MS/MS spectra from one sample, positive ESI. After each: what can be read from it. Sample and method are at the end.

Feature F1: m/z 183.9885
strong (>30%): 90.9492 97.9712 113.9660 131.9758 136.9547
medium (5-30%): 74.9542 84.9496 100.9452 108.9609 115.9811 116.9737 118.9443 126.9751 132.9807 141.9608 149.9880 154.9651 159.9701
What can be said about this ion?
Likely inorganic or metal-containing ion. Elutes at 64 s.

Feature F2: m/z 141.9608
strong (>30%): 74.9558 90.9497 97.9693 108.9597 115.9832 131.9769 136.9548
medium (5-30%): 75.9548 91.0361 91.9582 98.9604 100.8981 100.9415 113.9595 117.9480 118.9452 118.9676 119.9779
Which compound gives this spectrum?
Likely inorganic or metal-containing ion. Elutes at 66 s.

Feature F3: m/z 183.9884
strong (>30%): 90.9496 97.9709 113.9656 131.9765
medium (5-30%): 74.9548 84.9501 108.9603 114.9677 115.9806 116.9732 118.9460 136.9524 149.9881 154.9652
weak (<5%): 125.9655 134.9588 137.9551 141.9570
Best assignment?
Likely inorganic or metal-containing ion. Elutes at 66 s.

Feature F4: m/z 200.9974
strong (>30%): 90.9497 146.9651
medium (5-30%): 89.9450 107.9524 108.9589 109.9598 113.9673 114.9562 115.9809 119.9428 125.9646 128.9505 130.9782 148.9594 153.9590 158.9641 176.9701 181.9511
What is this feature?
Likely inorganic or metal-containing ion. A better scan would help confirm this. Elutes at 67 s.

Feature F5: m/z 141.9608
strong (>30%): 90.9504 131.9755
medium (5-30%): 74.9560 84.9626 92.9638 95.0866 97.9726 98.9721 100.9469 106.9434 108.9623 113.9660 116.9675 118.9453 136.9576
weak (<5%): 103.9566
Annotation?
Likely inorganic or metal-containing ion. Elutes at 68 s.

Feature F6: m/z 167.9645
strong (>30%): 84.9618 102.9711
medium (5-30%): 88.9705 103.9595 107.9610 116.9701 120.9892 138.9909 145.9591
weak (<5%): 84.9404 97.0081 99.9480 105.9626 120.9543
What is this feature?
Likely inorganic or metal-containing ion. Elutes at 69 s.

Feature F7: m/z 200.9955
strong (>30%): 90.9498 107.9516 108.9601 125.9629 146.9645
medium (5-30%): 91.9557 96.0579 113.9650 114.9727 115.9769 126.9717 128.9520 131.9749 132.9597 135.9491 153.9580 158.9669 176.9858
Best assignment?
Likely inorganic or metal-containing ion. Elutes at 71 s.

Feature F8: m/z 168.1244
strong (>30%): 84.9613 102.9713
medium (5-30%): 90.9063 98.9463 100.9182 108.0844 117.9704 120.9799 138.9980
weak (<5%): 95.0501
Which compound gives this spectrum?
Likely inorganic or metal-containing ion. Elutes at 72 s.

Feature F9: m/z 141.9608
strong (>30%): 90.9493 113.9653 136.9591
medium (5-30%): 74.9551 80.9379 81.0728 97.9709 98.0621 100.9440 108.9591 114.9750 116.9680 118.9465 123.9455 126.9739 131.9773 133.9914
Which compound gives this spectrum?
Likely inorganic or metal-containing ion. Elutes at 72 s.

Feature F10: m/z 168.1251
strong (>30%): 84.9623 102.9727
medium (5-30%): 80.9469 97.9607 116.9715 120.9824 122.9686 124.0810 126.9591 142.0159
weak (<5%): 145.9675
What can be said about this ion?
Likely inorganic or metal-containing ion. A better scan would help confirm this. Elutes at 73 s.

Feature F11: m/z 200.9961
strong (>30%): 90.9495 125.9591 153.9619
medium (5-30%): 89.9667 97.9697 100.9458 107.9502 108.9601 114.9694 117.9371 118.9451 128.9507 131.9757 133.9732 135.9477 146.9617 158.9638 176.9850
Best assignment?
Likely inorganic or metal-containing ion. A better scan would help confirm this. Elutes at 74 s.

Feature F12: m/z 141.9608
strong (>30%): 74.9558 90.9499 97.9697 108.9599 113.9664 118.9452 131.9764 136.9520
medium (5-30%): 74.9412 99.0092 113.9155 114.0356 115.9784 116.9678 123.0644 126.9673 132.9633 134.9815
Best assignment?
Likely inorganic or metal-containing ion. Elutes at 75 s.

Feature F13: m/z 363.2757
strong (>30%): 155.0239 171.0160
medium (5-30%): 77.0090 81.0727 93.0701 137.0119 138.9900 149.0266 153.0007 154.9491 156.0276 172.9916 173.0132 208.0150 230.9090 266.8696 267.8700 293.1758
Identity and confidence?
Formula: undetermined. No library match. Elutes at 76 s.

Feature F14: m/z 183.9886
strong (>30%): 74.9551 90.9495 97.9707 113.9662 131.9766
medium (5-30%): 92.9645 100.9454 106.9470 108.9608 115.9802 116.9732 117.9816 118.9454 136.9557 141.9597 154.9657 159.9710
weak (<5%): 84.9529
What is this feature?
Likely inorganic or metal-containing ion. Elutes at 76 s.

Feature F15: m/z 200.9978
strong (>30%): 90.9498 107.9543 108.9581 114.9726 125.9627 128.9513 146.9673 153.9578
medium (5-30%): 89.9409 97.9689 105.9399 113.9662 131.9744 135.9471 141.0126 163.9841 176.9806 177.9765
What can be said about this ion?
Likely inorganic or metal-containing ion. A better scan would help confirm this. Elutes at 76 s.

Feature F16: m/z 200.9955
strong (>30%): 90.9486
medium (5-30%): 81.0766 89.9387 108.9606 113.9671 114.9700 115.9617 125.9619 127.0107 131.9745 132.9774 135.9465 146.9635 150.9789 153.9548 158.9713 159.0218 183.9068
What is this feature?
Likely inorganic or metal-containing ion. A better scan would help confirm this. Elutes at 77 s.

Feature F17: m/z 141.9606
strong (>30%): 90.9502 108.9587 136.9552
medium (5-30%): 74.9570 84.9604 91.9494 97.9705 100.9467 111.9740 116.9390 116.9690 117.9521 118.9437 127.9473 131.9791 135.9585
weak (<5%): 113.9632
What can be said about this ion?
Likely inorganic or metal-containing ion. Elutes at 78 s.

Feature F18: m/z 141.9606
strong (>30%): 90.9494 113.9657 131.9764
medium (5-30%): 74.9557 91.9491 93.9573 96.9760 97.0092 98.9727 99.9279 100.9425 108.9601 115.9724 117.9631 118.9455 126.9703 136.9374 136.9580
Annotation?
Likely inorganic or metal-containing ion. Elutes at 82 s.

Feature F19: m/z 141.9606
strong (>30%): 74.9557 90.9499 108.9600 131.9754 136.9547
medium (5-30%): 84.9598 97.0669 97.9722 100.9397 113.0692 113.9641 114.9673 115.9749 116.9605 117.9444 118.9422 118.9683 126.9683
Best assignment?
Likely inorganic or metal-containing ion. Elutes at 83 s.

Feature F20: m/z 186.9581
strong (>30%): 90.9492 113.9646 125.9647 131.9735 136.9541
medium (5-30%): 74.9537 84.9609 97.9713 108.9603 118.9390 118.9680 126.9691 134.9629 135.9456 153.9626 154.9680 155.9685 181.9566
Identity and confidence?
Likely inorganic or metal-containing ion. Elutes at 85 s.

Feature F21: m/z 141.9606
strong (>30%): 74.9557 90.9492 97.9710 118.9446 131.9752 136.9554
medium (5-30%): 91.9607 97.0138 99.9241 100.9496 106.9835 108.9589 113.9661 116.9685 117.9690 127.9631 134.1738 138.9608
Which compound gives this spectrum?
Likely inorganic or metal-containing ion. Elutes at 86 s.

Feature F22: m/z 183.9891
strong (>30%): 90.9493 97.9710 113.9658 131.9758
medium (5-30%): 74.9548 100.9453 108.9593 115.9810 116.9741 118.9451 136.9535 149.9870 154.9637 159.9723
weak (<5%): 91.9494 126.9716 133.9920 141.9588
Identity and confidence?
Likely inorganic or metal-containing ion. Elutes at 86 s.

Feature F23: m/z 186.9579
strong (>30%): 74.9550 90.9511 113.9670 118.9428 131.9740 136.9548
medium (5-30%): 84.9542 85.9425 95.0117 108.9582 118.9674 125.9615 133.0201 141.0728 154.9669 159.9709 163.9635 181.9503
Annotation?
Likely inorganic or metal-containing ion. Elutes at 86 s.

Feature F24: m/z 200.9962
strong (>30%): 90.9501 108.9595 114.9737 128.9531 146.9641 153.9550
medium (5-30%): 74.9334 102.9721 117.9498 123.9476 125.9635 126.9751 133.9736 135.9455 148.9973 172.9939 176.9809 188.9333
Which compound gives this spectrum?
Losses from the precursor: 3 H2O to 146.9641, C2H5NO2 to 125.9635. Formula: undetermined. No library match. Elutes at 87 s.

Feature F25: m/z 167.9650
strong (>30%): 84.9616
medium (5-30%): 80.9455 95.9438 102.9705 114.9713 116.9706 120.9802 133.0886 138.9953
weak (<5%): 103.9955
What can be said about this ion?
Likely inorganic or metal-containing ion. Elutes at 87 s.

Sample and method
The study covers: Mus musculus, Trypanosoma cruzi
Acquired on: maXis
Title: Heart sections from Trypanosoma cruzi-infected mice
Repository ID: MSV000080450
